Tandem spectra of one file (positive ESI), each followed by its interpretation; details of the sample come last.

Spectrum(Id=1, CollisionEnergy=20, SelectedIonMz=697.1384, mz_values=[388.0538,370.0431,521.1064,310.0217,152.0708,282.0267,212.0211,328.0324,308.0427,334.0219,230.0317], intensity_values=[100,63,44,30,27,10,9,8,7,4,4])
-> Precursor loses C6H8O6 to 521.1064. Low-mass fragments fit 152.0708 C8H10NO2+.

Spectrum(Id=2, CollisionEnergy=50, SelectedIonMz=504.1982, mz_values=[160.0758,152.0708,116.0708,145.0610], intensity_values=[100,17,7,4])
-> Formula candidates: C24H30N3O9+ 0.53. The first would be C24H29N3O9 as [M+H]+. If C24H30N3O9+: main product ions: 160.0758 C10H10NO+, 152.0708 C8H10NO2+, 145.0610 C5H9N2O3+, 116.0708 C5H10NO2+.

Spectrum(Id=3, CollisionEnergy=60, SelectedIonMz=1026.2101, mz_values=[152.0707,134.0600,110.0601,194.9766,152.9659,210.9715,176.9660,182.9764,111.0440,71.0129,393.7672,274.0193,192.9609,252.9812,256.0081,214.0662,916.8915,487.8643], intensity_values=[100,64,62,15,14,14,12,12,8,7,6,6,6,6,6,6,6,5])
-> Low-mass fragments fit 152.0707 C8H10NO2+, 134.0600 C8H8NO+, 111.0440 C6H7O2+, 110.0601 C6H8NO+, 71.0129 C3H3O2+.

Spectrum(Id=4, CollisionEnergy=25, SelectedIonMz=403.1578, mz_values=[227.1255,403.1575,288.2034], intensity_values=[100,46,6], annotation=["C10H20NaO4+","C16H28NaO10+ (precursor)",""])
-> C16H28NaO10+; most likely C16H28O10 as [M+Na]+. No structure assigned.

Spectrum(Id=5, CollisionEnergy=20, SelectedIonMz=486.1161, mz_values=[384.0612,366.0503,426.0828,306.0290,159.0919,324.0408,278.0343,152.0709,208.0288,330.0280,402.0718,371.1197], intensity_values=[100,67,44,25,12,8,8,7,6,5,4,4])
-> Low-mass fragments fit 159.0919 C10H11N2+, 152.0709 C8H10NO2+.

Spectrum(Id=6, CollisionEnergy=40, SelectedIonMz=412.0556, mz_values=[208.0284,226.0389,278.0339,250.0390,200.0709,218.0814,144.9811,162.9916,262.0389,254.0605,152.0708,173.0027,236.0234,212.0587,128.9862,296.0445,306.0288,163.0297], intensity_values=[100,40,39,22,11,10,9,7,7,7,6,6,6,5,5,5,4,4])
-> Likely metal adduct ion.

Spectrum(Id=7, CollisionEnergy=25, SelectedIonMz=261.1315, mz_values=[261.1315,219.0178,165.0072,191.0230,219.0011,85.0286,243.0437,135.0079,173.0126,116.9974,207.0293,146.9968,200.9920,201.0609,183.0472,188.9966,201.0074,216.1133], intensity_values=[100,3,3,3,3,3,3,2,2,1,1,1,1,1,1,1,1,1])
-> Low-mass fragments fit 85.0286 C4H5O2+.

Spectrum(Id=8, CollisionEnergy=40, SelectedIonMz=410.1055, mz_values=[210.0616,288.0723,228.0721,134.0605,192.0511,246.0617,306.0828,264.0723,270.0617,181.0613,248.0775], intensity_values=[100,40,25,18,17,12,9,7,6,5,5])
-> Formula candidates: C16H21NNaO10+ 0.10.

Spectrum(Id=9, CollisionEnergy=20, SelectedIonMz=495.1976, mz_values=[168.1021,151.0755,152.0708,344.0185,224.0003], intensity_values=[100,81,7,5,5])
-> Low-mass fragments fit 168.1021 C9H14NO2+, 152.0708 C8H10NO2+, 151.0755 C9H11O2+.

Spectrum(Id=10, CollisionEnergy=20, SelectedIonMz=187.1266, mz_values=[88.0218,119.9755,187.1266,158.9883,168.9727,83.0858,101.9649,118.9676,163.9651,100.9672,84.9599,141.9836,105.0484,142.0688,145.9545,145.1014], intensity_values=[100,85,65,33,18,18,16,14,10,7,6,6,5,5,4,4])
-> Ion formula probably C9H19N2S+. This spectrum alone may not be enough to confirm it.

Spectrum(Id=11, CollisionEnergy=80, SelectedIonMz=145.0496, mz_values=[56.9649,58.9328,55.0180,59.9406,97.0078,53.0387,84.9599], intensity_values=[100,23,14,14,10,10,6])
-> Ion formula probably C6H9O4+. Some main peaks are unassigned, so the spectrum may be mixed.

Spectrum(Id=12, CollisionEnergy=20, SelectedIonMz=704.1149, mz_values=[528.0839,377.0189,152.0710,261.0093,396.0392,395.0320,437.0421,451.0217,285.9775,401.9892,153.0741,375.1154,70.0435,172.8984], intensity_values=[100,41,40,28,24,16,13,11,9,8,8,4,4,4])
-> Precursor loses C6H8O6 to 528.0839. Low-mass fragments fit 152.0710 C8H10NO2+.

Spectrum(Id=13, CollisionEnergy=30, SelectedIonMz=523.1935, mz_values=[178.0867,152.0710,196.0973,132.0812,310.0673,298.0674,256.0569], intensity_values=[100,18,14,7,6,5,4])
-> Low-mass fragments fit 152.0710 C8H10NO2+, 132.0812 C9H10N+.

Spectrum(Id=14, CollisionEnergy=25, SelectedIonMz=299.0672, mz_values=[186.0194,136.0367,299.0673], intensity_values=[100,24,9], annotation=["C5H9NNaO3S+","C5H7NNaO2+","C10H16N2NaO5S+ (precursor)"])
-> C10H16N2NaO5S+; most likely C10H16N2O5S as [M+Na]+. No structure assigned. Class: Carboxylic acids and derivatives. Another ion of the same compound would help confirm this.

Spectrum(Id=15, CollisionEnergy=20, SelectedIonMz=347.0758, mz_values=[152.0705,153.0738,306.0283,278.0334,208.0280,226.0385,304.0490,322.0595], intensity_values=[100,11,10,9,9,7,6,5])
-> Low-mass fragments fit 152.0705 C8H10NO2+. Formula candidates: C11H16N4O7P+ 0.26.

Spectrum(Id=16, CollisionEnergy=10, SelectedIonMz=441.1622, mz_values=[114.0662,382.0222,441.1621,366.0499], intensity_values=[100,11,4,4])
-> Low-mass fragments fit 114.0662 C4H8N3O+. Formula candidates: C18H25N4O9+ 0.10.

Spectrum(Id=17, CollisionEnergy=30, SelectedIonMz=677.1806, mz_values=[368.0826,174.0524,350.0857,210.0610,288.0716,228.0715,246.0610,306.0822,264.0716,192.0507,386.0933,501.1356,262.0922,270.0612,276.0716,152.0704], intensity_values=[100,99,96,57,45,17,16,12,10,9,7,7,6,6,4,4], annotation=["C12H18NO12+","C8H9NNaO2+","C14H17NNaO8+","C6H12NO7+","C11H14NO8+","C6H14NO8+","C9H12NO7+","C11H16NO9+","C9H14NO8+","C6H10NO6+","C12H20NO13+","C20H25N2O13+","C10H16NO7+","C11H12NO7+","C10H14NO8+","C8H10NO2+"])
-> Ion formula probably C28H34N2NaO16+. Class: Organooxygen compounds.

Spectrum(Id=18, CollisionEnergy=50, SelectedIonMz=215.1576, mz_values=[74.0966,88.0217,55.0544,83.0857,59.9904,72.0809,169.1164,197.1114,116.0530,56.9649,70.0652,82.0653,139.1057,84.0807,187.1267,141.1212,117.0848], intensity_values=[100,46,40,34,28,25,20,17,10,10,8,7,6,5,5,4,4], annotation=["C4H12N+","C3H6NS+","C4H7+","C6H11+","CH2NS+","C4H10N+","","","C5H10NS+ (loss of C6H13N)","","C4H8N+","C5H8N+","","C5H10N+","C9H19N2S+ (loss of C2H4)","",""])
-> C11H23N2S+; most likely C11H22N2S as [M+H]+. No structure assigned.
Chance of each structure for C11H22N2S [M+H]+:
  0.45 3-cyclohexyl-1,1-diethylthiourea, CCN(CC)C(=S)NC1CCCCC1
  0.55 none of these

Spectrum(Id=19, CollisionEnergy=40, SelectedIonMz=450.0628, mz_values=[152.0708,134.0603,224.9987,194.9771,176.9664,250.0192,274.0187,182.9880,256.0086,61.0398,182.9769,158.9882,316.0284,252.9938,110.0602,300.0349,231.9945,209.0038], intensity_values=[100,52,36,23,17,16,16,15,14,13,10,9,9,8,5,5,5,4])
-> Low-mass fragments fit 152.0708 C8H10NO2+, 110.0602 C6H8NO+.

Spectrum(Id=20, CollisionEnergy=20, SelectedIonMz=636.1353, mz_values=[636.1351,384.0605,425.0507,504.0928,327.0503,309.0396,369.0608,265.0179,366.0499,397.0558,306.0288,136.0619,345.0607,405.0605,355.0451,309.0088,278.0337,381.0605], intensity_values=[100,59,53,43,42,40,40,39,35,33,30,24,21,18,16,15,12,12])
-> Precursor loses C5H8O4 to 504.0928. Low-mass fragments fit 136.0619 C5H6N5+.

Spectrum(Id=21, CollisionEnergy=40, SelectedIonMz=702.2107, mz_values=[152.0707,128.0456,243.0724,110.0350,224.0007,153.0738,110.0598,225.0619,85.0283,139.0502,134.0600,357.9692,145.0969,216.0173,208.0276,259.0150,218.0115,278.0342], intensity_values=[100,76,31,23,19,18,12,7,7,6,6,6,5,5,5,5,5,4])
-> Low-mass fragments fit 152.0707 C8H10NO2+, 139.0502 C6H7N2O2+, 134.0600 C8H8NO+, 110.0598 C6H8NO+, 110.0350 C4H4N3O+, 85.0283 C4H5O2+.

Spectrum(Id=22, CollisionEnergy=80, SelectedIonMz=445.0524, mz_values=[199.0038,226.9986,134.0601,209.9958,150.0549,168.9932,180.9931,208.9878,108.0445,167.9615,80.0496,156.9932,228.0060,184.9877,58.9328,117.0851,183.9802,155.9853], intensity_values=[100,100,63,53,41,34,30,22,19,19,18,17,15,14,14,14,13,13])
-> Low-mass fragments fit 150.0549 C8H8NO2+, 108.0445 C6H6NO+, 80.0496 C5H6N+. Formula candidates: C11H19N4O11P2+ 0.33.

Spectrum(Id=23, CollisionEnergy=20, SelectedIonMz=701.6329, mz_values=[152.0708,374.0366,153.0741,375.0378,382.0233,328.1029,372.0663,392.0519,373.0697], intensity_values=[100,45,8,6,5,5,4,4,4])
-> Low-mass fragments fit 152.0708 C8H10NO2+. Formula candidates: C41H86N2O4P+ 0.22.

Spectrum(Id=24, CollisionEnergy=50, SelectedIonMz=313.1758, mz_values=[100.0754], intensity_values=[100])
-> Low-mass fragments fit 100.0754 C5H10NO+. Formula candidates: C15H25N2O5+ 0.34.

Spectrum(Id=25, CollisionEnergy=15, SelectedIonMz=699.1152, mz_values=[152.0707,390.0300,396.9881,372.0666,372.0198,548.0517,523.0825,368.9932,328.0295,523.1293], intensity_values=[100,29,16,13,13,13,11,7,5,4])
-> Precursor loses C6H8O6 to 523.0825. Low-mass fragments fit 152.0707 C8H10NO2+.

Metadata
Species named by the depositors: Homo sapiens
Data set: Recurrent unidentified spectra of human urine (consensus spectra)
